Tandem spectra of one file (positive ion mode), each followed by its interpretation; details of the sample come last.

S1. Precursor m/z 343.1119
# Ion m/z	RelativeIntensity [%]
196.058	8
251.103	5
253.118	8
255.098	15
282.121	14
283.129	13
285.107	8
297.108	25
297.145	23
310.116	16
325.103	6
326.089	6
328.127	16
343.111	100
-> Tentative composition C12H20N2NaO8+. Another ion of the same compound would help confirm this. Elutes at 1.3 min.

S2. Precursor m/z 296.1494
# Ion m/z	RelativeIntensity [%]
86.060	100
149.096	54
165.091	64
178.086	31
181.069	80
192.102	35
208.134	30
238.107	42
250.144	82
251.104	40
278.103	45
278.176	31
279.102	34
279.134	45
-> Likely formula C15H21NO5 ([M+H]+, ion C15H22NO5+). Confidence 0.84. Elutes at 1.3 min.
Peak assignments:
86.060 C4H8NO+
149.096 C10H13O+
165.091 C10H13O2+
178.086 C10H12NO2+
192.102 C11H14NO2+
208.134 C12H18NO2+
238.107 C12H16NO4+
250.144 C14H20NO3+

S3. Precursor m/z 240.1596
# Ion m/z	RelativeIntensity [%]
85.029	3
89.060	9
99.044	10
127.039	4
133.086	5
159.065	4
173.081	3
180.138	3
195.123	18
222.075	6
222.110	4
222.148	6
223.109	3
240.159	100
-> Likely formula C13H21NO3 ([M+H]+, ion C13H22NO3+). Confidence 0.76. Elutes at 1.3 min.
Peak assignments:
85.029 C4H5O2+
99.044 C5H7O2+
127.039 C6H7O3+
180.138 C11H18NO+
222.148 C13H20NO2+
240.159 C13H22NO3+ (precursor)

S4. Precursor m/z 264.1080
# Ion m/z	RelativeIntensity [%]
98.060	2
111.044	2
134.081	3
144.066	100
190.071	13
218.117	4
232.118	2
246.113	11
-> Likely formula C10H17NO7 ([M+H]+, ion C10H18NO7+). Confidence 0.77. Elutes at 1.4 min.
Peak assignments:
144.066 C6H10NO3+
190.071 C7H12NO5+
Candidates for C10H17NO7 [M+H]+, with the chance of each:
0.10 CC(O)C(NC(CCCC(=O)O)C(=O)O)C(=O)O
0.08 2-acetamido-5-(2,3-dihydroxypropoxy)-5-oxopentanoic acid, CC(=O)NC(CCC(=O)OCC(O)CO)C(=O)O
0.82 other

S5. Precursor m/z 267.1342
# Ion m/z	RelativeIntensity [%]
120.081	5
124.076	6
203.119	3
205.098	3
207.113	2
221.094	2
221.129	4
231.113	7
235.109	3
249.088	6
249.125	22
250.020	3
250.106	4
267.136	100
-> The ion is C13H19N2O4+. Elutes at 1.4 min.

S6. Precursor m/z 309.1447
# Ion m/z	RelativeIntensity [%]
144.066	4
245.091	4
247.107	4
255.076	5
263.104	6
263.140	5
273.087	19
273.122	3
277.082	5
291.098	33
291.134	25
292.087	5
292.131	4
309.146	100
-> The ion is C15H21N2O5+. A better scan would help confirm this. Elutes at 1.5 min.

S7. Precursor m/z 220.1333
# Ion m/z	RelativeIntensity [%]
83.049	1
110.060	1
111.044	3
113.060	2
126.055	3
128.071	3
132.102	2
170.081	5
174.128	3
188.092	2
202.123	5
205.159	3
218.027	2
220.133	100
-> Likely formula C13H17NO2 ([M+H]+, ion C13H18NO2+). Confidence 0.77. Elutes at 1.5 min.
Peak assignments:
83.049 C5H7O+
110.060 C6H8NO+
111.044 C6H7O2+
113.060 C6H9O2+
126.055 C6H8NO2+
128.071 C6H10NO2+
132.102 C6H14NO2+
174.128 C12H16N+
202.123 C13H16NO+
220.133 C13H18NO2+ (precursor)

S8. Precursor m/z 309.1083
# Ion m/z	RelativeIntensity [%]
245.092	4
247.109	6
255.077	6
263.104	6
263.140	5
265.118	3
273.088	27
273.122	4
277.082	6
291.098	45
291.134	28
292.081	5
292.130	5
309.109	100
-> Likely formula C14H16N2O6 ([M+H]+, ion C14H17N2O6+). Confidence 0.86. Elutes at 1.5 min.
Peak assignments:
245.092 C13H13N2O3+
255.077 C14H11N2O3+
265.118 C13H17N2O4+
273.088 C14H13N2O4+
277.082 C13H13N2O5+
291.098 C14H15N2O5+
292.081 C14H14NO6+
309.109 C14H17N2O6+ (precursor)

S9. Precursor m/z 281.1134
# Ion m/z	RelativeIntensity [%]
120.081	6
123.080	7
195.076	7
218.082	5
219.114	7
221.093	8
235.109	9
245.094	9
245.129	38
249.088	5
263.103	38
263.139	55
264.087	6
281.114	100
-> Tentative composition C13H17N2O5+. Another ion of the same compound would help confirm this. Elutes at 1.5 min.

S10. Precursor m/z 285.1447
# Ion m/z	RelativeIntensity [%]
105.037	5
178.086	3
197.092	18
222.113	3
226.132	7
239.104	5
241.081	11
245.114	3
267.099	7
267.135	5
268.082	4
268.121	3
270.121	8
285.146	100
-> Tentatively Palythene, CC=CNC1=C(OC)C(=NCC(=O)O)CC(O)(CO)C1 or a related isomer (C13H20N2O5, [M+H]+). Class: Carboxylic acids and derivatives. Confidence 0.51. Elutes at 1.5 min.
Peak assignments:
178.086 C10H12NO2+
197.092 C9H13N2O3+
222.113 C12H16NO3+
226.132 C11H18N2O3+•
245.114 C10H17N2O5+
267.135 C13H19N2O4+
270.121 C12H18N2O5+•
285.146 C13H21N2O5+ (precursor)
Candidates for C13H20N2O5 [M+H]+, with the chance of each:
0.27 Palythene, CC=CNC1=C(OC)C(=NCC(=O)O)CC(O)(CO)C1
0.73 other

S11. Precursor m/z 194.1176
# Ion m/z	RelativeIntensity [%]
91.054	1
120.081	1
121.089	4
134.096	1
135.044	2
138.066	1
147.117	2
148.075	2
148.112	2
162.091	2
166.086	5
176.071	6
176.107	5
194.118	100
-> Likely formula C11H15NO2 ([M+H]+, ion C11H16NO2+). Confidence 0.88. Elutes at 1.7 min.
Peak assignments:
91.054 C7H7+
120.081 C8H10N+
121.089 C8H11N+•
134.096 C9H12N+
135.044 C8H7O2+
148.075 C9H10NO+
148.112 C10H14N+
162.091 C10H12NO+
166.086 C9H12NO2+
176.107 C11H14NO+
194.118 C11H16NO2+ (precursor)

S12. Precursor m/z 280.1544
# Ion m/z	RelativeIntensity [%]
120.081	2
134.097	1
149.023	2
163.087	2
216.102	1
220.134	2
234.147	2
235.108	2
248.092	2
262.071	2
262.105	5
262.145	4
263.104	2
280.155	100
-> Tentative composition C15H22NO4+. Elutes at 1.7 min.

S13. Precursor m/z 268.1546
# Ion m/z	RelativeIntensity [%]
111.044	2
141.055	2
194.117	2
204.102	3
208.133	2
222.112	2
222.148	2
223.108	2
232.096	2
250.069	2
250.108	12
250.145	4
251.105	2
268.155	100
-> Likely formula C14H21NO4 ([M+H]+, ion C14H22NO4+). Elutes at 1.8 min.

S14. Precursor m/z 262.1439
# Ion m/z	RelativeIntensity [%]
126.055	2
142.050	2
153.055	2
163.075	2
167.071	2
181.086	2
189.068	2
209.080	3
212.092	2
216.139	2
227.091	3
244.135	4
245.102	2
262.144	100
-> Tentative composition C15H20NO3+. Confidence 0.76. Elutes at 1.8 min.
Peak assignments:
126.055 C6H8NO2+
142.050 C6H8NO3+
153.055 C8H9O3+
163.075 C10H11O2+
167.071 C9H11O3+
181.086 C10H13O3+
216.139 C14H18NO+
262.144 C15H20NO3+ (precursor)

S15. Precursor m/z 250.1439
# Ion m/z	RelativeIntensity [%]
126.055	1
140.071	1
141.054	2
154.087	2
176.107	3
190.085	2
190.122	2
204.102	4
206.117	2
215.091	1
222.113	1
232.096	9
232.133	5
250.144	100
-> The ion is C14H20NO3+. Confidence 1.00. Elutes at 1.9 min.
Peak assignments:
126.055 C6H8NO2+
140.071 C7H10NO2+
141.054 C7H9O3+
154.087 C8H12NO2+
176.107 C11H14NO+
190.122 C12H16NO+
204.102 C12H14NO2+
222.113 C12H16NO3+
232.133 C14H18NO2+
250.144 C14H20NO3+ (precursor)

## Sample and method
Source given for the study: Ocean Environmental Samples
Instrument: Q Exactive
Study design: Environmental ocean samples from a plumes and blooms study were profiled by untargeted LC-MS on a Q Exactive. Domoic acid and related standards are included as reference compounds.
Method: Q Exactive LC-MS
Title: 220420 PlumesBlooms EnvMetabOrbi
